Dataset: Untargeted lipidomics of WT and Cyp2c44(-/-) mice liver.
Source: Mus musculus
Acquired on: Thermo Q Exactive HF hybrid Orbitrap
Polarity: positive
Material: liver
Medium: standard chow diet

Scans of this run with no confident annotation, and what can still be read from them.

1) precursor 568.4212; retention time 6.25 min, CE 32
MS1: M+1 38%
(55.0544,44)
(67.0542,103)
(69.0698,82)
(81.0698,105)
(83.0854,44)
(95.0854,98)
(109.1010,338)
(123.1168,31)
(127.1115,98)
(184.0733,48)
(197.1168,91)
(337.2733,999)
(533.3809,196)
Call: Mass differences fit H2O + NH3 to 533.3809. Ranked ion formulas (unconfirmed): C32H58NO7+ (97% of fragment height). Assuming C32H58NO7+: main product ions: 533.3809 C32H53O6+, 337.2733 C21H37O3+, 197.1168 C11H17O3+, 127.1115 C8H15O+, 109.1010 C8H13+, 95.0854 C7H11+, 83.0854 C6H11+, 81.0698 C6H9+, 69.0698 C5H9+, 67.0542 C5H7+, 55.0544 C4H7+.

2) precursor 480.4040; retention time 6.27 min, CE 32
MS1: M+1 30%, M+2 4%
(55.0543,37) [C4H7+]
(60.0808,111)
(69.0698,62) [C5H9+]
(83.0853,41) [C6H11+]
(85.0283,716) [C4H5O2+]
(97.1011,37) [C7H13+]
(144.1014,28)
(300.9835,26)
(480.4036,999) [C29H54NO4+ (precursor)]
Call: Best ion formula, uncertain: C29H54NO4+. This spectrum alone may not be enough to confirm it. Confidence 0.64.

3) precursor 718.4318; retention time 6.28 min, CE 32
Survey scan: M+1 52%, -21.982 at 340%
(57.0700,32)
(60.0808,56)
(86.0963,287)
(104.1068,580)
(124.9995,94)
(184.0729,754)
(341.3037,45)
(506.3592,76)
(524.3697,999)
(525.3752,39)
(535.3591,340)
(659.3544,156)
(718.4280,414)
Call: Mass differences fit C3H9N to 659.3544. Low-mass fragments fit 104.1068 C5H14NO+, 86.0963 C5H12N+, 60.0808 C3H10N+. Often a marker: 104.1068 (choline); isomers are possible.
